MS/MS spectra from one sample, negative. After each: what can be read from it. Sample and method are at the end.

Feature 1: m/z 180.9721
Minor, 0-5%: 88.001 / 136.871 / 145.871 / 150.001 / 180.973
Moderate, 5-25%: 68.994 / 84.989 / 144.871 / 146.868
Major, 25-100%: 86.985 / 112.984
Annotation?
Likely inorganic or metal-containing ion. It comes off at 1839 s. Collision energy 21.5.

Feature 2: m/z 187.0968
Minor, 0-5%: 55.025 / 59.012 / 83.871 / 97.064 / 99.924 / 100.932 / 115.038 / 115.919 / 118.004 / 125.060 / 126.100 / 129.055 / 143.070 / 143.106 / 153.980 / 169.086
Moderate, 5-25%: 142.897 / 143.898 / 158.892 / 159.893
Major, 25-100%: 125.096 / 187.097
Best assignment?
Likely inorganic or metal-containing ion. This scan alone may not settle the call. It comes off at 1839 s. Collision energy 21.5.

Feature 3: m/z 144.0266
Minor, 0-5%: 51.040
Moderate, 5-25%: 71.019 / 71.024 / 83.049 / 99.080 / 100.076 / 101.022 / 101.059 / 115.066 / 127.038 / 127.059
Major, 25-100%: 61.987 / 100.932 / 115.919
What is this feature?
Likely inorganic or metal-containing ion. The spectrum may be mixed. It comes off at 1840 s. Collision energy 21.5.

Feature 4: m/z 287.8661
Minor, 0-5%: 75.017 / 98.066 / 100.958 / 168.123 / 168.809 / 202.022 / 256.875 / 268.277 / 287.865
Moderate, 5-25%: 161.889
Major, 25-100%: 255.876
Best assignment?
Likely inorganic or metal-containing ion. This scan alone may not settle the call. It comes off at 1841 s. Collision energy 21.5.

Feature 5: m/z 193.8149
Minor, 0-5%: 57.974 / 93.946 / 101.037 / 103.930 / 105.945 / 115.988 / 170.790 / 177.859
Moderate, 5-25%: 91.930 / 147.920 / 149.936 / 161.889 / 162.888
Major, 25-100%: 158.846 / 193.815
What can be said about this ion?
Likely inorganic or metal-containing ion. The spectrum may be mixed. It comes off at 1841 s. Collision energy 21.5.

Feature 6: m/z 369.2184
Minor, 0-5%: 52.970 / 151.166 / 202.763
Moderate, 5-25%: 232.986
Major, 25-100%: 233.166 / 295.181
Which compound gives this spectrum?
Tentative composition C22H29N2O3-. This scan alone may not settle the call. It comes off at 1844 s. Collision energy 21.5.
Peaks: 233.166 C14H21N2O- | 295.181 C19H23N2O- (C3H6O2 lost)

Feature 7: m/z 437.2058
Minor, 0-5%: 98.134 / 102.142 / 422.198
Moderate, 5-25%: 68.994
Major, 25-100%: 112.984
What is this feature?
Tentative composition C23H30N2NaO5-. This ion alone may not settle the call. It comes off at 1845 s. Collision energy 21.5.

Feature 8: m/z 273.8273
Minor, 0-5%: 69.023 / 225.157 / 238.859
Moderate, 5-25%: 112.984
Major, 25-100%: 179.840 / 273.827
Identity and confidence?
Likely inorganic or metal-containing ion. This scan alone may not settle the call. It comes off at 1846 s. Collision energy 21.5.

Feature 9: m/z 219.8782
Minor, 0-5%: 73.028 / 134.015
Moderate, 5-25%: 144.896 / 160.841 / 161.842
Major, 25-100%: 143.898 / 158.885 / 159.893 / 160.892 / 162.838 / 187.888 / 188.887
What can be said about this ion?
Likely inorganic or metal-containing ion. It comes off at 1846 s. Collision energy 21.5.

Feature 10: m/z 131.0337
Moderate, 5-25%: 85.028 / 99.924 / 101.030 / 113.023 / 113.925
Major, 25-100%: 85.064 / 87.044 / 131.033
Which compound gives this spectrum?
Precursor loses CO2 to 87.044. No confident formula. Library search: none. The spectrum may be mixed. It comes off at 1846 s. Collision energy 21.5.

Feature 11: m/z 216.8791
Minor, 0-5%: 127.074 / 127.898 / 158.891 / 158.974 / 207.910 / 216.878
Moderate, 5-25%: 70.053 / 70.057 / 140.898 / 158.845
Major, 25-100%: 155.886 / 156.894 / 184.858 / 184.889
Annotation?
Likely inorganic or metal-containing ion. It comes off at 1846 s. Collision energy 21.5.

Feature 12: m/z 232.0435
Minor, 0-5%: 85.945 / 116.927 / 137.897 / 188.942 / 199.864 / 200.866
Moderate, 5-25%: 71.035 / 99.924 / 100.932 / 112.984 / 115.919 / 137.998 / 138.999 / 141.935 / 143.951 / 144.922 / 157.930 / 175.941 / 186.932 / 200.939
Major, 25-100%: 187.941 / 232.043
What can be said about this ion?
Likely inorganic or metal-containing ion. The spectrum may be mixed. It comes off at 1847 s. Collision energy 21.5.

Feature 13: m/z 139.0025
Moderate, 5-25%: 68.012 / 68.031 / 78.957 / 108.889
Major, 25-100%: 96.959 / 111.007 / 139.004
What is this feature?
Tentative composition C6H3O4-. The spectrum may be mixed. It comes off at 1848 s. Collision energy 21.5.

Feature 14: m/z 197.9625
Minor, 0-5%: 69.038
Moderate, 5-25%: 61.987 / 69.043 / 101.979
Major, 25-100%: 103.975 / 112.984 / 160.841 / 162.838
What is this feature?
Likely inorganic or metal-containing ion. The spectrum may be mixed. It comes off at 1849 s. Collision energy 21.5.

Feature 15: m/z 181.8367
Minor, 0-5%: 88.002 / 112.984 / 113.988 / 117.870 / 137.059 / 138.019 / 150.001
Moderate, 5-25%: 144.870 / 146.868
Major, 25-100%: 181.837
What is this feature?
Likely inorganic or metal-containing ion. It comes off at 1849 s. Collision energy 21.5.

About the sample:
Species: Solanum lycopersicum
Instrument: Thermo Q Exactive Plus Orbitrap
Method: C30 reversed phase, negative mode
Extract: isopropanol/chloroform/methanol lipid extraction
Material: roots
Treatment: control (no waterlogging)
Strain: Moneymaker
Sample: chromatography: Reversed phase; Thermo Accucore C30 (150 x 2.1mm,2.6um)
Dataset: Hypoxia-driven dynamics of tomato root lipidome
